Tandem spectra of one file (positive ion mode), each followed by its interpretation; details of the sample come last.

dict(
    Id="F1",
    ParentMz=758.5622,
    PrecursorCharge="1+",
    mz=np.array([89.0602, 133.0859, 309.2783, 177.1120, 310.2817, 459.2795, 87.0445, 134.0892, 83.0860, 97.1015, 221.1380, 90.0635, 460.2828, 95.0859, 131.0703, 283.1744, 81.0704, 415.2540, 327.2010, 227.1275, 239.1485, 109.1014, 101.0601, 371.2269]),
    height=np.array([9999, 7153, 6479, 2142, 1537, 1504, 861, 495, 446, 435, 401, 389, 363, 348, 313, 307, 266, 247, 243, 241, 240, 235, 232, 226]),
    ion=["C4H9O2+", "", "C20H37O2+", "C8H17O4+", "", "C20H43O11+", "C4H7O2+", "", "C6H11+", "C7H13+", "C10H21O5+", "", "", "", "", "", "", "", "", "", "", "", "", ""]
)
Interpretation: Best ion formula, uncertain: C38H80NO13+. (p = 0.55). Eluted at 325 s.

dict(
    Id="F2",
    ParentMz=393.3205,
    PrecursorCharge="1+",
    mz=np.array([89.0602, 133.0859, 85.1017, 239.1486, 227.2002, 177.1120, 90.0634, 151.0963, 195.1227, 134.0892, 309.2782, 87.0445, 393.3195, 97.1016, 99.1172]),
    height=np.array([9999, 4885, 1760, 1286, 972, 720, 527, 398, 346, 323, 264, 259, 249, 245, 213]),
    ion=["", "", "C6H13+", "C10H23O6+", "", "", "", "", "", "", "", "", "C21H45O6+ (precursor)", "", ""]
)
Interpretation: [M+H]+ of C21H44O6; a weak lead is 2-[2-[2-[2-(2-undecoxyethoxy)ethoxy]ethoxy]ethoxy]ethanol, CCCCCCCCCCCOCCOCCOCCOCCOCCO or something close to it. (p = 0.52). Eluted at 325 s.
Candidates for C21H44O6 [M+H]+, with the chance of each: 2-[2-[2-[2-(2-undecoxyethoxy)ethoxy]ethoxy]ethoxy]ethanol, CCCCCCCCCCCOCCOCCOCCOCCOCCO: 0.52; CCCCCCCCC(C)COCCOCCOCCOCCOCCO: 0.04; CCCCCCCC(C)CCOCCOCCOCCOCCOCCO: 0.03; CCCCCCC(C)CCCOCCOCCOCCOCCOCCO: 0.03; none of these: 0.38

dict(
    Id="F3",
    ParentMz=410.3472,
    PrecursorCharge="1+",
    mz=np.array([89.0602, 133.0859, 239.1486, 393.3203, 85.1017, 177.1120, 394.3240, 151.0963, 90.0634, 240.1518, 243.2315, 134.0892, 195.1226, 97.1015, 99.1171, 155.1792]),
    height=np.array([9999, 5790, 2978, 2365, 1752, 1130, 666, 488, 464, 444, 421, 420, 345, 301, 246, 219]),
    ion=["", "", "C10H23O6+", "C21H45O6+ (NH3 lost)", "C6H13+", "", "", "C6H15O4+", "", "", "", "", "", "", "", ""]
)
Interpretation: [M+NH4]+ of C21H44O6; a weak lead is 2-[2-[2-[2-(2-undecoxyethoxy)ethoxy]ethoxy]ethoxy]ethanol, CCCCCCCCCCCOCCOCCOCCOCCOCCO or something close to it. Class: Organooxygen compounds. (p = 0.66). Eluted at 325 s.
Candidates for C21H44O6 [M+NH4]+, with the chance of each: 2-[2-[2-[2-(2-undecoxyethoxy)ethoxy]ethoxy]ethoxy]ethanol, CCCCCCCCCCCOCCOCCOCCOCCOCCO: 0.66; CC(C)CCCCCCCCOCCOCCOCCOCCOCCO: 0.05; none of these: 0.29

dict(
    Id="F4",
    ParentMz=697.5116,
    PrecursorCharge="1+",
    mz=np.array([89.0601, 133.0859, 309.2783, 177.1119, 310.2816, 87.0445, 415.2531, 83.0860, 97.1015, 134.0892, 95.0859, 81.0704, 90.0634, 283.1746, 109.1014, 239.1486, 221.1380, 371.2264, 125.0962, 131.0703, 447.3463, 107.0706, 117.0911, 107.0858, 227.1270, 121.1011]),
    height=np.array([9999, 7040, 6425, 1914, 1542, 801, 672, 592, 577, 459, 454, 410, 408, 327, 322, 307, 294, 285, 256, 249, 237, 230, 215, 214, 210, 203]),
    ion=["C4H9O2+", "", "C20H37O2+", "C8H17O4+", "", "C4H7O2+", "C18H39O10+", "C6H11+", "C7H13+", "", "C7H11+", "C6H9+", "", "", "", "", "", "", "", "", "", "", "", "", "", ""]
)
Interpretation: Best ion formula, uncertain: C36H73O12+. This ion alone may not settle the call. (p = 0.76). Eluted at 325 s.

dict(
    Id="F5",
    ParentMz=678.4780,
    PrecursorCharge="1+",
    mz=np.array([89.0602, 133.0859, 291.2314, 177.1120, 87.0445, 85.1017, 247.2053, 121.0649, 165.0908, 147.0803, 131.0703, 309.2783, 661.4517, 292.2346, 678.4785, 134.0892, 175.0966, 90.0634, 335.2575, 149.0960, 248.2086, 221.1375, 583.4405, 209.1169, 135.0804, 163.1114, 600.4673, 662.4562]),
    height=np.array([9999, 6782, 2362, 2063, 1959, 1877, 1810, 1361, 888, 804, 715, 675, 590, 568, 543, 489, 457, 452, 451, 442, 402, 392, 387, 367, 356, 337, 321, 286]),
    ion=["C4H9O2+", "", "C19H31O2+", "C8H17O4+", "C4H7O2+", "C6H13+", "C17H27O+", "C8H9O+", "C10H13O2+", "C10H11O+", "C6H11O3+", "C20H37O2+", "C35H65O11+ (NH3 lost)", "", "C35H68NO11+ (precursor)", "", "C8H15O4+", "", "C21H35O3+", "C10H13O+", "", "", "", "", "", "", "", ""]
)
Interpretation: [M+NH4]+ of C35H64O11; a weak lead is CCCCCCCCCc1ccc(OCCOCCOCCOCCOCCOCCOCCOCCOCCOCCO)cc1 or something close to it. (p = 0.52). Eluted at 325 s.
Candidates for C35H64O11 [M+NH4]+, with the chance of each: CCCCCCCCCc1ccc(OCCOCCOCCOCCOCCOCCOCCOCCOCCOCCO)cc1: 0.18; CCCCCCC(C)(C)c1ccc(OCCOCCOCCOCCOCCOCCOCCOCCOCCOCCO)cc1: 0.14; CC(C)CC(C)CC(C)c1ccc(OCCOCCOCCOCCOCCOCCOCCOCCOCCOCCO)cc1: 0.06; none of these: 0.62

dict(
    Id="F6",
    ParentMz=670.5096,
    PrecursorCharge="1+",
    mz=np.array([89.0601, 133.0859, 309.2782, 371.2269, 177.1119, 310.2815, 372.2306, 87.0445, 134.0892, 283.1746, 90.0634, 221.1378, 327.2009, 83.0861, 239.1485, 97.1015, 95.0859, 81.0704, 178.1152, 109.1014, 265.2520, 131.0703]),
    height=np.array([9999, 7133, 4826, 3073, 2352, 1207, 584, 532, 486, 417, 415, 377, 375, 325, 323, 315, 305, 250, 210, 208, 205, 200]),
    ion=["C4H9O2+", "", "C20H37O2+", "C16H35O9+", "C8H17O4+", "", "", "C4H7O2+", "", "C12H27O7+", "", "", "", "", "", "", "", "", "", "", "", ""]
)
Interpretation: Likely formula C34H68O11 ([M+NH4]+, ion C34H72NO11+). (p = 0.81). Eluted at 326 s.

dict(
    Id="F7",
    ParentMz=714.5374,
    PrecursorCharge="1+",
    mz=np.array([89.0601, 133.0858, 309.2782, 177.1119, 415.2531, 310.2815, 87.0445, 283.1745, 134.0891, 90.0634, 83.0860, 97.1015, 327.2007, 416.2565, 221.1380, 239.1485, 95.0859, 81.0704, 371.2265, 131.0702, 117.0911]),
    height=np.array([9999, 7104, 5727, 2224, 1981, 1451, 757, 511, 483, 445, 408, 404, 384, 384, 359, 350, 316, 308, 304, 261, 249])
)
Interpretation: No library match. Candidate ion formulas, none certain: C36H76NO12+ (score 0.10, explains 85%). By mass alone: 89.0601 C4H9O2+, 87.0445 C4H7O2+. Eluted at 326 s.

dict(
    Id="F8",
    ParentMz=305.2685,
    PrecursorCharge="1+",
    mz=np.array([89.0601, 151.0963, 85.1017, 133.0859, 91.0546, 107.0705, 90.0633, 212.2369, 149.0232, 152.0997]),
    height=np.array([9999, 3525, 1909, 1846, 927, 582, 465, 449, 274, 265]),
    ion=["", "C6H15O4+", "C6H13+", "", "C7H7+", "C4H11O3+", "", "", "", ""]
)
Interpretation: [M+H]+ of C17H36O4; a weak lead is 2-[2-(2-undecoxyethoxy)ethoxy]ethanol, CCCCCCCCCCCOCCOCCOCCO or something close to it. (p = 0.61). Eluted at 326 s.
Candidates for C17H36O4 [M+H]+, with the chance of each: 2-[2-(2-undecoxyethoxy)ethoxy]ethanol, CCCCCCCCCCCOCCOCCOCCO: 0.61; 2-[2-[2-(8-methyldecoxy)ethoxy]ethoxy]ethanol, CCC(C)CCCCCCCOCCOCCOCCO: 0.04; 2-[2-[2-(2-methyldecoxy)ethoxy]ethoxy]ethanol, CCCCCCCCC(C)COCCOCCOCCO: 0.03; none of these: 0.32

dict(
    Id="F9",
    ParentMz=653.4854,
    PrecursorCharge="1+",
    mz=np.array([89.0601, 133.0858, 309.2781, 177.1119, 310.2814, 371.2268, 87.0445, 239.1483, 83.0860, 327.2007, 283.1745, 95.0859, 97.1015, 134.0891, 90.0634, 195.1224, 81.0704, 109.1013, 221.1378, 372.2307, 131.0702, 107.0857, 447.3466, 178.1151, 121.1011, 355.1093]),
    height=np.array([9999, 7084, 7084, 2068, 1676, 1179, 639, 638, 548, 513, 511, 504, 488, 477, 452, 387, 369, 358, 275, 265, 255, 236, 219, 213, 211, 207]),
    ion=["C4H9O2+", "", "C20H37O2+", "C8H17O4+", "", "C16H35O9+", "C4H7O2+", "C10H23O6+", "C6H11+", "C14H31O8+", "C12H27O7+", "C7H11+", "C7H13+", "", "", "", "", "", "", "", "", "", "", "", "", ""]
)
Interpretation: Best ion formula, uncertain: C34H69O11+. This ion alone may not settle the call. (p = 0.62). Eluted at 326 s.

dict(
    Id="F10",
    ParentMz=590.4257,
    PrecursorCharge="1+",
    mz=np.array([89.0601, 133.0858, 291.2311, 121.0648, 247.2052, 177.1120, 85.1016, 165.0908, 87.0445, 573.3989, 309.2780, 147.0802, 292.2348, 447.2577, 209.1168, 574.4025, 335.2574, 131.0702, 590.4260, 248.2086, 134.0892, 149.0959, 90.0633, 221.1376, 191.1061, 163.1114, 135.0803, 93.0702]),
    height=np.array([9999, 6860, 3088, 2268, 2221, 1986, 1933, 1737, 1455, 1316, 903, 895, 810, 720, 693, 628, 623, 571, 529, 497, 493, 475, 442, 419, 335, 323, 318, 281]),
    ion=["", "", "C19H31O2+", "C8H9O+", "C17H27O+", "", "C6H13+", "C10H13O2+", "C4H7O2+", "C31H57O9+ (NH3 lost)", "C20H37O2+", "C10H11O+", "", "C22H39O9+", "C12H17O3+", "", "", "C6H11O3+", "C31H60NO9+ (precursor)", "", "", "C10H13O+", "", "", "", "", "", ""]
)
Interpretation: [M+NH4]+ of C31H56O9; a weak lead is CCCCCCCCCc1ccc(OCCOCCOCCOCCOCCOCCOCCOCCO)cc1 or something close to it. (p = 0.52). Eluted at 326 s.
Candidates for C31H56O9 [M+NH4]+, with the chance of each: CCCCCCCCCc1ccc(OCCOCCOCCOCCOCCOCCOCCOCCO)cc1: 0.30; CCCCCCC(C)(C)c1ccc(OCCOCCOCCOCCOCCOCCOCCOCCO)cc1: 0.20; none of these: 0.50

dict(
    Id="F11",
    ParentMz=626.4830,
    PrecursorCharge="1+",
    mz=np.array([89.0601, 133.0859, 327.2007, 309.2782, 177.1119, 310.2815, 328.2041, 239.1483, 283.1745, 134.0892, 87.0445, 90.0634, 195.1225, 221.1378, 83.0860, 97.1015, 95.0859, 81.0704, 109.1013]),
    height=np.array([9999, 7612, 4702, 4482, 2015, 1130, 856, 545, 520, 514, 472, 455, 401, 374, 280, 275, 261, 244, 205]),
    ion=["C4H9O2+", "", "C14H31O8+", "C20H37O2+", "C8H17O4+", "", "", "C10H23O6+", "C12H27O7+", "", "C4H7O2+", "", "C8H19O5+", "", "", "", "", "", ""]
)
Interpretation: Best ion formula, uncertain: C32H68NO10+. (p = 0.60). Eluted at 326 s.

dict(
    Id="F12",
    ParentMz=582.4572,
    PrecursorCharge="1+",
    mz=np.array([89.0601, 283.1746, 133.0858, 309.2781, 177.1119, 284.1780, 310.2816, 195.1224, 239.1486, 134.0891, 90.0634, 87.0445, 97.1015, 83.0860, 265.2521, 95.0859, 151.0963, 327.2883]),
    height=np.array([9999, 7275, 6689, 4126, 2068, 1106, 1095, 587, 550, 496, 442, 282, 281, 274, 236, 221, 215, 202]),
    ion=["C4H9O2+", "C12H27O7+", "", "C20H37O2+", "C8H17O4+", "", "", "C8H19O5+", "C10H23O6+", "", "", "", "", "", "", "", "", ""]
)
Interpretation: Likely formula C30H60O9 ([M+NH4]+, ion C30H64NO9+). (p = 0.89). Eluted at 326 s.

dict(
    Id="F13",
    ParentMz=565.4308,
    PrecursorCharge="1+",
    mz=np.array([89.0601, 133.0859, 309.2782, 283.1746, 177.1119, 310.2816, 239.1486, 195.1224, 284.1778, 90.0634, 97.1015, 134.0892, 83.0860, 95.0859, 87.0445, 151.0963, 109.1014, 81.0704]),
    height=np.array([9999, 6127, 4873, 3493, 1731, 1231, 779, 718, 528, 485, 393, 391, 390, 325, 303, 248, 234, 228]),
    ion=["C4H9O2+", "", "C20H37O2+", "C12H27O7+", "C8H17O4+", "", "C10H23O6+", "C8H19O5+", "", "", "", "", "", "", "", "", "", ""]
)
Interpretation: Likely formula C30H60O9 ([M+H]+, ion C30H61O9+). (p = 0.73). Eluted at 327 s.
Candidates for C30H60O9 [M+H]+, with the chance of each: CCCCCCC(O)CCCCCCCCCCC(=O)OCCOCCOCCOCCOCCOCCO (in silico): 0.16; none of these: 0.84

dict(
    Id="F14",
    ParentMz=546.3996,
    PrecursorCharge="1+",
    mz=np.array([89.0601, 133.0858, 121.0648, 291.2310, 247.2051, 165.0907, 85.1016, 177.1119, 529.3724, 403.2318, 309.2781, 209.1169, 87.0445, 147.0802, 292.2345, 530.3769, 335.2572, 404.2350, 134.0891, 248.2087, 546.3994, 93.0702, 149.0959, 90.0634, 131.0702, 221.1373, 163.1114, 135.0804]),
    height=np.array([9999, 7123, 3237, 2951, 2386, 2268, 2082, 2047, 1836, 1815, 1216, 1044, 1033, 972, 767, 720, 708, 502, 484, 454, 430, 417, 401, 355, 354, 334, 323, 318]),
    ion=["", "", "C8H9O+", "C19H31O2+", "C17H27O+", "C10H13O2+", "C6H13+", "", "C29H53O8+ (NH3 lost)", "C20H35O8+", "C20H37O2+", "C12H17O3+", "C4H7O2+", "C10H11O+", "", "", "", "", "", "", "C29H56NO8+ (precursor)", "C7H9+", "C10H13O+", "", "", "", "", ""]
)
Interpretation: [M+NH4]+ of C29H52O8; a weak lead is CCCCCCCCCc1ccc(OCCOCCOCCOCCOCCOCCOCCO)cc1 or something close to it. (p = 0.52). Eluted at 327 s.
Candidates for C29H52O8 [M+NH4]+, with the chance of each: CCCCCCCCCc1ccc(OCCOCCOCCOCCOCCOCCOCCO)cc1: 0.22; CCCCCCC(C)(C)c1ccc(OCCOCCOCCOCCOCCOCCOCCO)cc1: 0.18; none of these: 0.60

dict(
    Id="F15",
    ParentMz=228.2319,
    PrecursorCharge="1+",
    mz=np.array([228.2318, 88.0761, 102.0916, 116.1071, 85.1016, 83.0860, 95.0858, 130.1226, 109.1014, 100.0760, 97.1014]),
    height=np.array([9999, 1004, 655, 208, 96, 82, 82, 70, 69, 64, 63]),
    ion=["C14H30NO+ (precursor)", "C4H10NO+", "C5H12NO+", "C6H14NO+", "C6H13+", "C6H11+", "C7H11+", "C7H16NO+ (C7H14 lost)", "C8H13+", "C5H10NO+", "C7H13+"]
)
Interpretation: [M+H]+ of C14H29NO; probably Tetradecanamide, CCCCCCCCCCCCCC(N)=O or a near isomer. (p = 0.81). Eluted at 327 s.
Candidates for C14H29NO [M+H]+, with the chance of each: Tetradecanamide, CCCCCCCCCCCCCC(N)=O: 0.81; none of these: 0.19

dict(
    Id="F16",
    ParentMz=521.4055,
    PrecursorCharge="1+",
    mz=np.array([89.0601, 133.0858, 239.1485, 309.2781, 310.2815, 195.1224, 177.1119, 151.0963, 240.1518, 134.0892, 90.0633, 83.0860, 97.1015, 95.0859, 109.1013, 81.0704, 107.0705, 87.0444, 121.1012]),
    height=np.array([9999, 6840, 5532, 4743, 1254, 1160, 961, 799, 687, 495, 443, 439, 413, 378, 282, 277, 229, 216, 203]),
    ion=["", "", "C10H23O6+", "", "", "C8H19O5+", "", "C6H15O4+", "", "", "", "C6H11+", "C7H13+", "", "", "", "", "", ""]
)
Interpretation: Best ion formula, uncertain: C28H57O8+. This ion alone may not settle the call. (p = 0.72). Eluted at 327 s.

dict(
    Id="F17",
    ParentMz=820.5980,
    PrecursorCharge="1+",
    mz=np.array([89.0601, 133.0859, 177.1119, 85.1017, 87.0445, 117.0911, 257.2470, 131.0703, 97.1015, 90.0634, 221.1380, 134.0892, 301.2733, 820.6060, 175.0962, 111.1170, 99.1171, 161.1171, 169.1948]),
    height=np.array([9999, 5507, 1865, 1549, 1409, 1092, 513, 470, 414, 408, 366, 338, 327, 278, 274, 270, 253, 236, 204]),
    ion=["C4H9O2+", "", "C8H17O4+", "C6H13+", "C4H7O2+", "C6H13O2+", "C16H33O2+", "C6H11O3+", "C7H13+", "", "", "", "", "C40H86NO15+ (precursor)", "", "", "", "", ""]
)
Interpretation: Likely formula C40H82O15 ([M+NH4]+, ion C40H86NO15+). (p = 0.85). Eluted at 327 s.
Candidates for C40H82O15 [M+NH4]+, with the chance of each: CCCCCCCCCCCCOCCOCCOCCOCCOCCOCCOCCOCCOCCOCCOCCOCCOCCOCCO: 0.30; none of these: 0.70

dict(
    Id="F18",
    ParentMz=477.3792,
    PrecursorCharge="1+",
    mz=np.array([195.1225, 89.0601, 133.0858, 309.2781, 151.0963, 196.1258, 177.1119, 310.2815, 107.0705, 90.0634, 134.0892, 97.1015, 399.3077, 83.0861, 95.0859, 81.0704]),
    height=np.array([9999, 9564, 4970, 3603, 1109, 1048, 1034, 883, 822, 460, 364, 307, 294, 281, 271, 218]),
    ion=["C8H19O5+", "", "", "", "C6H15O4+", "", "", "", "C4H11O3+", "", "", "", "", "", "", ""]
)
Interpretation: Best ion formula, uncertain: C26H53O7+. This ion alone may not settle the call. (p = 0.58). Eluted at 327 s.

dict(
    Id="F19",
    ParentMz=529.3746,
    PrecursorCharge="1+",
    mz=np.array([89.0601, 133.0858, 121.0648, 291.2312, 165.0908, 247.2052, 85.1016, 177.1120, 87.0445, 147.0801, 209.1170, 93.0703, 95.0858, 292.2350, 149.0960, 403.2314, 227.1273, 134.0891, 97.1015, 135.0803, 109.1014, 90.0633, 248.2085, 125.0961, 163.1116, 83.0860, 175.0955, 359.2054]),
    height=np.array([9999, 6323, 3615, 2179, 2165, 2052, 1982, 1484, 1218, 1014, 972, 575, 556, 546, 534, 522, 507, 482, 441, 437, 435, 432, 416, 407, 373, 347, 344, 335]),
    ion=["", "", "C8H9O+", "C19H31O2+", "C10H13O2+", "C17H27O+", "C6H13+", "", "C4H7O2+", "C10H11O+", "C12H17O3+", "C7H9+", "C7H11+", "", "C10H13O+", "C20H35O8+", "C12H19O4+", "", "C7H13+", "C9H11O+", "C8H13+", "", "", "C8H13O+", "", "", "", ""]
)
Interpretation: Likely formula C29H52O8 ([M+H]+, ion C29H53O8+). (p = 0.98). Eluted at 328 s.
Candidates for C29H52O8 [M+H]+, with the chance of each: CCCCCCCCCc1ccc(OCCOCCOCCOCCOCCOCCOCCO)cc1: 0.22; CCCCCCC(C)(C)c1ccc(OCCOCCOCCOCCOCCOCCOCCO)cc1: 0.15; none of these: 0.63

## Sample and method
Source given for the study: environmental samples
Acquired on: Q Exactive
Study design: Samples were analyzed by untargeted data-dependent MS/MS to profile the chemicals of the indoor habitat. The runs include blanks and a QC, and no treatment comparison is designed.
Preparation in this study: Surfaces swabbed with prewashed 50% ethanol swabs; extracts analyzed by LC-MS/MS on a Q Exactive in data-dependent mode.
Extract: 50% ethanol swab
Setting: roommates apartment
Material: surface swab
Dataset: MS Human Habitat Group 4
Repository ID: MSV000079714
